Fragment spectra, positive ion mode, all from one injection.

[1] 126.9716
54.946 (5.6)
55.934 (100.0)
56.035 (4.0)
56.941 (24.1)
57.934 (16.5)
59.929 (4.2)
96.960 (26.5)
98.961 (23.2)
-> Reads as inorganic or metal-containing ion. Confidence 0.80. Elutes at 816 s.

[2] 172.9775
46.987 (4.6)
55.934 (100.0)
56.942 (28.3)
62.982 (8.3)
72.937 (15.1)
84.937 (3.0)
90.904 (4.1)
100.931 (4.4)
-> Reads as inorganic or metal-containing ion. Confidence 0.80. Elutes at 815 s.

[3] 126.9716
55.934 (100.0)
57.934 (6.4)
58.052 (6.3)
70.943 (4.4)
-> Reads as inorganic or metal-containing ion. This scan alone may not settle the call. Confidence 0.75. Elutes at 816 s.

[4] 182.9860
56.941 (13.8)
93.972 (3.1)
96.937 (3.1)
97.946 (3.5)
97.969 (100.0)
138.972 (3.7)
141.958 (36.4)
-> Likely iron adduct ion: FeC5H7N2O2+. Confidence 0.81. Elutes at 817 s.

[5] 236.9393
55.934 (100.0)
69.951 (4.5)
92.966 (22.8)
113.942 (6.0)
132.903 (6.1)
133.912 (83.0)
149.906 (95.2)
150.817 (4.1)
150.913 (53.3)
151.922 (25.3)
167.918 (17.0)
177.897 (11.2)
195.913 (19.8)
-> Reads as inorganic or metal-containing ion. Confidence 0.80. Elutes at 816 s.

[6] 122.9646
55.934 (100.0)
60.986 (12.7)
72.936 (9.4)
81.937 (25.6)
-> Reads as inorganic or metal-containing ion. Confidence 0.80. Elutes at 817 s.

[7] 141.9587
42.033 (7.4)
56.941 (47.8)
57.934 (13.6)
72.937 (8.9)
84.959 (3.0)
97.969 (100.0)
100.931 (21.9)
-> Reads as inorganic or metal-containing ion. Confidence 0.80. Elutes at 815 s.

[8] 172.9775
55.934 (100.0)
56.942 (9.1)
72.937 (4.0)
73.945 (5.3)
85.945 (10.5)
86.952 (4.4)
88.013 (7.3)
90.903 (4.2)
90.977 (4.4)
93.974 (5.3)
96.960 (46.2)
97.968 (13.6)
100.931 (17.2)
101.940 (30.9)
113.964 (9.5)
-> Reads as inorganic or metal-containing ion. Confidence 0.80. Elutes at 815 s.

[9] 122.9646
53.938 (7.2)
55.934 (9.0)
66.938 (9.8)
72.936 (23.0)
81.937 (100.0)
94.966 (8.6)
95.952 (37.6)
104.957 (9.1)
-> Reads as inorganic or metal-containing ion. Confidence 0.80. Elutes at 815 s.

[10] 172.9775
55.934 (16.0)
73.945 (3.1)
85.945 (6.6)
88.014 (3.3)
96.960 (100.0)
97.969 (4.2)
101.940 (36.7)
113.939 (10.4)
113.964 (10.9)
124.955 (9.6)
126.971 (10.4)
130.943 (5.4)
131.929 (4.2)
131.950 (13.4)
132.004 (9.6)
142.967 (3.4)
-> Reads as inorganic or metal-containing ion. Confidence 0.80. Elutes at 815 s.

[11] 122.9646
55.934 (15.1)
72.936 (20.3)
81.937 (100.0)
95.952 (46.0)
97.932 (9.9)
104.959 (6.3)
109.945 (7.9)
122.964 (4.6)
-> Reads as inorganic or metal-containing ion. Confidence 0.80. Elutes at 817 s.

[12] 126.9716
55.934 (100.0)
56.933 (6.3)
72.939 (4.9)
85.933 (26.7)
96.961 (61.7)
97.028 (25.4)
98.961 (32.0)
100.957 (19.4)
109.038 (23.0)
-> Reads as inorganic or metal-containing ion. Confidence 0.80. Elutes at 816 s.

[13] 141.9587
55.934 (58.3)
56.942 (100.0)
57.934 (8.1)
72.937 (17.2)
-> Reads as inorganic or metal-containing ion. Confidence 0.80. Elutes at 816 s.

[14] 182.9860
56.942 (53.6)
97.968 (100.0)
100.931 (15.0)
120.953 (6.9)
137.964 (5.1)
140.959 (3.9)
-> Likely iron adduct ion: FeC5H7N2O2+. Confidence 0.81. Elutes at 817 s.

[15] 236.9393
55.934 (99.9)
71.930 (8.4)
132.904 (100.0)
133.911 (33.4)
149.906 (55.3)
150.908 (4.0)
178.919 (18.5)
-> Reads as inorganic or metal-containing ion. Confidence 0.80. Elutes at 816 s.

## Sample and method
MS platform: 6545 Q-TOF LC/MS
Study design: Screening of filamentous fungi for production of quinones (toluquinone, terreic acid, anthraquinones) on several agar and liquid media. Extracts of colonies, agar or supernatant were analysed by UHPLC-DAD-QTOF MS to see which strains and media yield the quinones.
Run type: blank
Dataset: Production of fungal quinones - problems and prospects MS data
MassIVE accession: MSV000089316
